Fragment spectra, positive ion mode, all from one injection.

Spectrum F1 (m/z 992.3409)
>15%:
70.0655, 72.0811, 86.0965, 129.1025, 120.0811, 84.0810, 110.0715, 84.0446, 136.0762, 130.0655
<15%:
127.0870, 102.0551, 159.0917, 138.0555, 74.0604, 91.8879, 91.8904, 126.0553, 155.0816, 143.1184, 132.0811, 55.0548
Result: Small ions: 129.1025 C6H13N2O+, 120.0811 C8H10N+, 86.0965 C5H12N+, 72.0811 C4H10N+, 70.0655 C4H8N+. Eluted at 3.8 min.

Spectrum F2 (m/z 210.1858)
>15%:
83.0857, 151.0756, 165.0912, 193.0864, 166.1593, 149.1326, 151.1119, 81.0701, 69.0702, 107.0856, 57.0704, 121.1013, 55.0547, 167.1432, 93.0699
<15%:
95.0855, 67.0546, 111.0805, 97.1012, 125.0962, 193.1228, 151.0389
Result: Precursor loses C3H9N to 151.1119. Peaks explained: 166.1593 C11H20N+, 149.1326 C11H17+, 83.0857 C6H11+. Ion formula probably C13H24NO+. Confidence 0.54. Eluted at 3.5 min.

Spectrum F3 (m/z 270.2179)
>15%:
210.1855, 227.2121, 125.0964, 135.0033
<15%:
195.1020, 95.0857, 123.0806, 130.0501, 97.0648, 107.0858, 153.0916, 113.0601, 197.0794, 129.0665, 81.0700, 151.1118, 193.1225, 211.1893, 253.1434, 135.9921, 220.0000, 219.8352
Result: Precursor loses HNCO to 227.2121. Assigned ions: 227.2121 C13H27N2O+, 210.1855 C13H24NO+, 125.0964 C8H13O+. Ion formula probably C14H28N3O2+. Confidence 0.54. Eluted at 3.3 min.

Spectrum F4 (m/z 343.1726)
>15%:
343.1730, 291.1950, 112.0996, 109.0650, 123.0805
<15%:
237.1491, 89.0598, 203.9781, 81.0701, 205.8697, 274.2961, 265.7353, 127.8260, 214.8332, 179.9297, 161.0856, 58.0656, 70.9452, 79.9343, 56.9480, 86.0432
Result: Small ions: 123.0805 C8H11O+, 109.0650 C7H9O+, 89.0598 C4H9O2+, 81.0701 C6H9+, 58.0656 C3H8N+. Eluted at 3.3 min.

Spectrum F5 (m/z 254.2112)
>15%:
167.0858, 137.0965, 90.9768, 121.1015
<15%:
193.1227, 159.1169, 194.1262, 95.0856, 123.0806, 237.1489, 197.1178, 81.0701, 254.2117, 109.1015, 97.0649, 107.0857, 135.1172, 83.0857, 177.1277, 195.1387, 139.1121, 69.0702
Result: Ion formula probably C15H28NO2+. This scan alone may not settle the call. Much of the strong signal is not assigned to this ion. Eluted at 4.4 min.

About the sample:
Species: Homo sapiens
Acquired on: Q Exactive
Study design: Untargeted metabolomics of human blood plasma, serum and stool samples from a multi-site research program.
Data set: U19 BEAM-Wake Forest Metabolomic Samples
Keywords: Serum, Plasma, Fecal
